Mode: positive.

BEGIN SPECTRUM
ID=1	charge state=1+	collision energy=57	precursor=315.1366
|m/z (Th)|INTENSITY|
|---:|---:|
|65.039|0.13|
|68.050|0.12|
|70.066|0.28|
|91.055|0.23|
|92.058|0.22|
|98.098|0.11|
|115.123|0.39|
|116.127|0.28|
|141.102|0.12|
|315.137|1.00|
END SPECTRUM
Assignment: Low-mass fragments fit 141.102 C7H13N2O+, 115.123 C6H15N2+, 91.055 C7H7+, 70.066 C4H8N+, 68.050 C4H6N+, 65.039 C5H5+. Commonly read as 91.055 (benzyl or tropylium), 70.066 (proline immonium), though other structures fit. It comes off at 24 s.

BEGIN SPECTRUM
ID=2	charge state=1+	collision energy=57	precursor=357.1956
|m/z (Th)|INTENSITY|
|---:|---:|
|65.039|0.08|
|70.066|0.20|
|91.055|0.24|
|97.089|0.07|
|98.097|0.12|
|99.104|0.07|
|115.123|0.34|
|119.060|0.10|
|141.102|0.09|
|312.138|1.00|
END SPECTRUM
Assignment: Precursor loses C2H7N to 312.138. Low-mass fragments fit 141.102 C7H13N2O+, 119.060 C7H7N2+, 115.123 C6H15N2+, 98.097 C6H12N+, 91.055 C7H7+, 70.066 C4H8N+, 65.039 C5H5+. Commonly read as 91.055 (benzyl or tropylium), 70.066 (proline immonium), though other structures fit. Formula candidates: C16H29N4O3S+ 0.31. It comes off at 24 s.

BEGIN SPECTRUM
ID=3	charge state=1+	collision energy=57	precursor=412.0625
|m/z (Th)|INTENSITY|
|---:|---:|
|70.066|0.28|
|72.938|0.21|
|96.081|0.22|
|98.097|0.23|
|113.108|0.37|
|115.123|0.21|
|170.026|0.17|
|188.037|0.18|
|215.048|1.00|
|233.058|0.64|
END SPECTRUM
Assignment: Low-mass fragments fit 115.123 C6H15N2+, 113.108 C6H13N2+, 98.097 C6H12N+, 96.081 C6H10N+, 70.066 C4H8N+. Commonly read as 70.066 (proline immonium), though other structures fit. It comes off at 24 s.

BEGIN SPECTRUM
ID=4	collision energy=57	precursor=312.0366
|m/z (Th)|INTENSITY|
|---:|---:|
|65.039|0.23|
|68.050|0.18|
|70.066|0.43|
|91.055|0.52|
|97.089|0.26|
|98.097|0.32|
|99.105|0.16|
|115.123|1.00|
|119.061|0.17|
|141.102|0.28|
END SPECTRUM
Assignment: Low-mass fragments fit 119.061 C7H7N2+, 98.097 C6H12N+, 91.055 C7H7+, 70.066 C4H8N+, 68.050 C4H6N+, 65.039 C5H5+. Commonly read as 91.055 (benzyl or tropylium), 70.066 (proline immonium), though other structures fit. The spectrum may be mixed. It comes off at 24 s.

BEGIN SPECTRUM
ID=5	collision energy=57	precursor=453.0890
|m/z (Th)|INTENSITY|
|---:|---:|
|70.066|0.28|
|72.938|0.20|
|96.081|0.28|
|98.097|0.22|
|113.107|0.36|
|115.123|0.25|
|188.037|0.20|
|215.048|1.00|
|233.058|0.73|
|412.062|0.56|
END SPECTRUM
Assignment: Low-mass fragments fit 115.123 C6H15N2+, 113.107 C6H13N2+, 98.097 C6H12N+, 96.081 C6H10N+, 70.066 C4H8N+. Commonly read as 70.066 (proline immonium), though other structures fit. It comes off at 25 s.

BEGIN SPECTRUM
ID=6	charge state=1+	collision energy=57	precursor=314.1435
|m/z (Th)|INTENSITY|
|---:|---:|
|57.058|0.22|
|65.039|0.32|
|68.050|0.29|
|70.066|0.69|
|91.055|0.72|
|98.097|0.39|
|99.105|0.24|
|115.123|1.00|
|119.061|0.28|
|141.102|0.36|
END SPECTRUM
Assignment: Low-mass fragments fit 119.061 C7H7N2+, 98.097 C6H12N+, 91.055 C7H7+, 70.066 C4H8N+, 68.050 C4H6N+, 65.039 C5H5+. Commonly read as 91.055 (benzyl or tropylium), 70.066 (proline immonium), though other structures fit. Formula candidates: C16H20N5S+ 0.45. The spectrum may be mixed. It comes off at 25 s.

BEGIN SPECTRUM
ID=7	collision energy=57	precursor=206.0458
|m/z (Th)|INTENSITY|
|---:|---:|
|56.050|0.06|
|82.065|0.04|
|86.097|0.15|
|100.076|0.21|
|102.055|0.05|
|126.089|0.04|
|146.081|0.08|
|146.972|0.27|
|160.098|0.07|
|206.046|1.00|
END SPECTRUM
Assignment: [M+Na]+ of C5H13NO4S, probably choline sulfate, C[N+](C)(C)CCOS(=O)(=O)[O-]. Class: Organic sulfuric acids and derivatives. Estimated probability 0.72. It comes off at 90 s.
Chance of each structure for C5H13NO4S [M+Na]+: choline sulfate, C[N+](C)(C)CCOS(=O)(=O)[O-] (0.72); not listed (0.28)
Assigned peaks: 56.050 C3H6N+; 82.065 C5H8N+; 86.097 C5H12N+; 100.076 C5H10NO+; 102.055 C4H8NO2+; 126.089 C5H13NNaO+ loss of SO3; 146.972 C2H4NaO4S+ loss of C3H9N; 206.046 C5H13NNaO4S+ (precursor)

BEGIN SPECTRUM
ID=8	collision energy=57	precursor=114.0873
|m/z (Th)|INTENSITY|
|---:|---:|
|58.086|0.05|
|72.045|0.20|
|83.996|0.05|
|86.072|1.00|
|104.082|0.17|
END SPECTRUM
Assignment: Unassigned. The spectrum may be mixed. It comes off at 106 s.

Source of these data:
Mass spectrometer: Thermo Q Exactive HF hybrid Orbitrap
Run type: medium control
Dose: 20 µM
Treatment: Tolazamide
Medium: Brain Heart Infusion
Material: bacterial growth medium
Sample: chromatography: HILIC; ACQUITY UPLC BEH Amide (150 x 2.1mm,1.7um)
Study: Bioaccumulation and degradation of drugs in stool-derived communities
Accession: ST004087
